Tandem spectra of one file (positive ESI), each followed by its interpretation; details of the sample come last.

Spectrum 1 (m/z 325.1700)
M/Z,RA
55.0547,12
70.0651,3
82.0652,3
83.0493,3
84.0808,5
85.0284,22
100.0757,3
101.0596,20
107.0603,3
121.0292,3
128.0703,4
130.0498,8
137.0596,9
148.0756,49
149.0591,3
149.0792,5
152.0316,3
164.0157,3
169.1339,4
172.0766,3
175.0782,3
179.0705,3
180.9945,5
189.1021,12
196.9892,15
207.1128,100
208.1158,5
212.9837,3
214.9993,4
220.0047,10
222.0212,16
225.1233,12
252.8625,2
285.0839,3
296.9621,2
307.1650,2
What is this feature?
By mass alone: 130.0498 C5H8NO3+, 101.0596 C5H9O2+, 85.0284 C4H5O2+, 84.0808 C5H10N+, 55.0547 C4H7+. RT = 117 s

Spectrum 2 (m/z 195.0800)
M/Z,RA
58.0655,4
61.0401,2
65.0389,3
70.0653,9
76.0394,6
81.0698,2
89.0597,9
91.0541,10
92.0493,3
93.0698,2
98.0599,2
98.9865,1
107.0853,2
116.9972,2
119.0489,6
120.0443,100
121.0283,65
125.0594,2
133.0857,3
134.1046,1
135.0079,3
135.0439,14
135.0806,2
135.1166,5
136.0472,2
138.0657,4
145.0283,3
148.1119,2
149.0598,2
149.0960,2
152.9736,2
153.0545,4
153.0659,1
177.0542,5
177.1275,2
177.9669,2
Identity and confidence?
By mass alone: 89.0597 C4H9O2+, 76.0394 C2H6NO2+, 70.0653 C4H8N+. RT = 118 s

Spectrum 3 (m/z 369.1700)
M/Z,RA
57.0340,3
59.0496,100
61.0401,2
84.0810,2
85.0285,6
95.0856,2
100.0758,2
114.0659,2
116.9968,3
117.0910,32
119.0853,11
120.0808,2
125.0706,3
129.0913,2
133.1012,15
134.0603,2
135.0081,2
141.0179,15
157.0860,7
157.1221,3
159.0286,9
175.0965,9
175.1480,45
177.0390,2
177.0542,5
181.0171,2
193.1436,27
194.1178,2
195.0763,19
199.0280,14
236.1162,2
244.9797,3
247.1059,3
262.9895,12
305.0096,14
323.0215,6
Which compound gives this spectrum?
By mass alone: 157.0860 C8H13O3+, 133.1012 C10H13+, 119.0853 C9H11+, 117.0910 C6H13O2+, 85.0285 C4H5O2+, 59.0496 C3H7O+. Ranked ion formulas (unconfirmed): C22H25O5+, score 0.27. RT = 120 s

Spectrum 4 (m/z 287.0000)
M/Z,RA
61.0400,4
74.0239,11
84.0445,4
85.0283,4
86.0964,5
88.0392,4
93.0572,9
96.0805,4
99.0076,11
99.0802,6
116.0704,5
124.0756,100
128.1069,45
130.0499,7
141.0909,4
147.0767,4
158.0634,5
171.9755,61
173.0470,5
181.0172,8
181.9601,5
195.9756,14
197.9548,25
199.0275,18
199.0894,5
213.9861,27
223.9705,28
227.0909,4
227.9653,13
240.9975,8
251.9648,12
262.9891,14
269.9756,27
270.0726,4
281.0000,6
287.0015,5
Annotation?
By mass alone: 99.0076 C4H3O3+, 74.0239 C2H4NO2+. RT = 122 s

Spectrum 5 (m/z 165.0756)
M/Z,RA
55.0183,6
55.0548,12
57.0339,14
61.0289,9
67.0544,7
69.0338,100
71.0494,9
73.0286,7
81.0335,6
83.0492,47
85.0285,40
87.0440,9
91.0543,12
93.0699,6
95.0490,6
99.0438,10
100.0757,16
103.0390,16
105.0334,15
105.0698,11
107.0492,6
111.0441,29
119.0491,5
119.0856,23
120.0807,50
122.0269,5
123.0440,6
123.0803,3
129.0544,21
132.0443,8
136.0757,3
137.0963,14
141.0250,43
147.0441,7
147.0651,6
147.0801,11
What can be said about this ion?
Precursor loses 2 H2O to 129.0544, 3 H2O to 111.0441. By mass alone: 103.0390 C4H7O3+, 100.0757 C5H10NO+, 87.0440 C4H7O2+, 73.0286 C3H5O2+, 71.0494 C4H7O+, 61.0289 C2H5O2+, 57.0339 C3H5O+, 55.0548 C4H7+. RT = 131 s

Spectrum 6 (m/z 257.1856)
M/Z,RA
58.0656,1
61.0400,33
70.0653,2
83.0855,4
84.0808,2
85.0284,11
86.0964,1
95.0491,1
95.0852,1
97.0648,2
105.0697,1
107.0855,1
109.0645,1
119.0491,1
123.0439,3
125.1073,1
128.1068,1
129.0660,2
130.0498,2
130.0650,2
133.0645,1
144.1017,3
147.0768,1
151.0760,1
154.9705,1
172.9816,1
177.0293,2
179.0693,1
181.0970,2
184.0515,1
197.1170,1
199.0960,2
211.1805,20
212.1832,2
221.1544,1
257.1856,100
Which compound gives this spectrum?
Precursor loses CH2O2 to 211.1805. Peaks explained: 211.1805 C12H23N2O+, 85.0284 C4H5O2+. C13H25N2O3+; most likely C13H24N2O3 as [M+H]+. No structure assigned. RT = 131 s

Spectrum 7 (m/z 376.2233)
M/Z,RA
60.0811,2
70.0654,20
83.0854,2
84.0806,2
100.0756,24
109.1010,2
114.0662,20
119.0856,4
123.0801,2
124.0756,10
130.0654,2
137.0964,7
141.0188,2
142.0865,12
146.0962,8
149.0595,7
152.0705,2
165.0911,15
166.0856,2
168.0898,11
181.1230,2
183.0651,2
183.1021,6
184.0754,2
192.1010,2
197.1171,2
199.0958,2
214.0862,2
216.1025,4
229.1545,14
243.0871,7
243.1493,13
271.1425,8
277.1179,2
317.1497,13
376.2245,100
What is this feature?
Precursor loses C3H9N to 317.1497. By mass alone: 146.0962 C10H12N+, 142.0865 C7H12NO2+, 137.0964 C9H13O+, 130.0654 C9H8N+, 124.0756 C7H10NO+, 119.0856 C9H11+, 100.0756 C5H10NO+, 70.0654 C4H8N+. Commonly read as 70.0654 (proline immonium), though other structures fit. Ranked ion formulas (unconfirmed): C20H30N3O4+, score 0.17. RT = 145 s

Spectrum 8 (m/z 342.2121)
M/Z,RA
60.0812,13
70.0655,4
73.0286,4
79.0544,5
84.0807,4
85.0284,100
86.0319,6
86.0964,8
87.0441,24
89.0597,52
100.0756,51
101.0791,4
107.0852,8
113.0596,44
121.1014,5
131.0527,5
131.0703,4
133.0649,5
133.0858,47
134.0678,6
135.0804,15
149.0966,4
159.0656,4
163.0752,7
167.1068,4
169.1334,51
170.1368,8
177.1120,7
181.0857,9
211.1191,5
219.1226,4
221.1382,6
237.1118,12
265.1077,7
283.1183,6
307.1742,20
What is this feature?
Precursor loses H2O + NH3 to 307.1742. Composition C14H32NO8+; not identified further. This scan alone may not settle the call. RT = 150 s

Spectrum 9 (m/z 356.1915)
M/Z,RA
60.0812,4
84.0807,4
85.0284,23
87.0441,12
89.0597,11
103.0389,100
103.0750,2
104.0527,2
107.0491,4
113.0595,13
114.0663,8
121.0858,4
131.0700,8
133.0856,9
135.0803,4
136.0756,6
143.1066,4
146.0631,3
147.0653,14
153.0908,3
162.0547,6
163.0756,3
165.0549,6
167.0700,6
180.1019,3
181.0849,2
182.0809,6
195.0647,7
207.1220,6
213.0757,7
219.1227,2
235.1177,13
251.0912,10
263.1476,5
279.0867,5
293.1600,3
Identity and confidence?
Reads as magnesium adduct ion (MgC16H30NO6+). RT = 152 s

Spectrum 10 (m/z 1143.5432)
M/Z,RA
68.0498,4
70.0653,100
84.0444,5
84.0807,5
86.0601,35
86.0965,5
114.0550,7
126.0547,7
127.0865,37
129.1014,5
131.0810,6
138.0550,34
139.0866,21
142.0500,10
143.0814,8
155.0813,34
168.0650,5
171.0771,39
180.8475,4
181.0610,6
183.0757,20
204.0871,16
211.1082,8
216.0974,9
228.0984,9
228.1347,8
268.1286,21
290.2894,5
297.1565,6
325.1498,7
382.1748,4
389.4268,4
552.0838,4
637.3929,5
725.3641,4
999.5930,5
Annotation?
By mass alone: 143.0814 C6H11N2O2+, 142.0500 C6H8NO3+, 139.0866 C7H11N2O+, 138.0550 C7H8NO2+, 127.0865 C6H11N2O+, 114.0550 C5H8NO2+, 86.0601 C4H8NO+, 70.0653 C4H8N+. Commonly read as 70.0653 (proline immonium), though other structures fit. RT = 152 s

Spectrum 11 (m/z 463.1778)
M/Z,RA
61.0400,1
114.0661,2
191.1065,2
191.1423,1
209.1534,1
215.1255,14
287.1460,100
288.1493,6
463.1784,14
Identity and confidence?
Precursor loses C6H8O6 to 287.1460. Peaks explained: 287.1460 C12H24NaO6+, 215.1255 C9H20NaO4+. C18H32NaO12+; most likely C18H32O12 as [M+Na]+. No structure assigned. RT = 155 s

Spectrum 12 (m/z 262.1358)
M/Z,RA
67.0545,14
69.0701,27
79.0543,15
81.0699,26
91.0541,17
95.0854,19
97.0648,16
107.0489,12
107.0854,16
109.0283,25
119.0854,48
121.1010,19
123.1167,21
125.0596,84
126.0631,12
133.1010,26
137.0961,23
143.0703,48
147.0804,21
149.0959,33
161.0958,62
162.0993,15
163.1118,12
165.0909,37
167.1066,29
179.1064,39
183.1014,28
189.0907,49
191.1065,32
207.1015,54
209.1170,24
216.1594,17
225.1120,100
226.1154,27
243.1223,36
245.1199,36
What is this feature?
Ion formula probably C12H21O6+. The selected precursor is its M+1 isotope peak. RT = 156 s

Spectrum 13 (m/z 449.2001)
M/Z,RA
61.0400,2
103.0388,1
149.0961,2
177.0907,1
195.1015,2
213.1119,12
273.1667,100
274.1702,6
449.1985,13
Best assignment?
Main product ions: 273.1667 C12H26NaO5+, 213.1119 C11H17O4+. C18H34NaO11+; most likely C18H34O11 as [M+Na]+. No structure assigned. Likely class: Organooxygen compounds. RT = 158 s

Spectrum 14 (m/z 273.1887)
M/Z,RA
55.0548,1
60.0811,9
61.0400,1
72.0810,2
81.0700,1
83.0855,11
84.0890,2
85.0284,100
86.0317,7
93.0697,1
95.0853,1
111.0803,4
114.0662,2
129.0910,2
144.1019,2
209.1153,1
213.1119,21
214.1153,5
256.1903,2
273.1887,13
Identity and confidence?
By mass alone: 85.0284 C4H5O2+, 83.0855 C6H11+, 60.0811 C3H10N+. Commonly read as 85.0284 (the acylcarnitine marker), though other structures fit. RT = 164 s

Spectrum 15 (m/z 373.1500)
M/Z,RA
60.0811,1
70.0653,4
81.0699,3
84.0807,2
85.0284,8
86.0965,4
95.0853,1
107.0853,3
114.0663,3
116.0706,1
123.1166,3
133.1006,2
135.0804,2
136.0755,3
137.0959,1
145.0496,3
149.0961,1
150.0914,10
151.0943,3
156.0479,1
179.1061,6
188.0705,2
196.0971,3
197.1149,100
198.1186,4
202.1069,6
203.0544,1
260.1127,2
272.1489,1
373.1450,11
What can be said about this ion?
Ion formula probably C17H25O9+. This spectrum alone may not be enough to confirm it. Some main peaks are unassigned, so the spectrum may be mixed. RT = 164 s

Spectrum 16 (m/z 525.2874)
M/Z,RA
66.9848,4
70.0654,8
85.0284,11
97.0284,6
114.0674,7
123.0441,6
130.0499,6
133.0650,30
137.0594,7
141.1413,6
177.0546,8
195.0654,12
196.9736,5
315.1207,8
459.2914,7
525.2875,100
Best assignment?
By mass alone: 130.0499 C5H8NO3+, 123.0441 C7H7O2+, 97.0284 C5H5O2+, 85.0284 C4H5O2+, 70.0654 C4H8N+. Commonly read as 70.0654 (proline immonium), though other structures fit. RT = 172 s

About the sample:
Sample origin: Homo sapiens
Mass spectrometer: Q Exactive
Preparation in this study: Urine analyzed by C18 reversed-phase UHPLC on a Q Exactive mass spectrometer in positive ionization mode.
Sample: clinical group: healthy; material: urine; method: C18 RP-UHPLC positive mode, Q Exactive
Study: SEED Grants - - Urine
MassIVE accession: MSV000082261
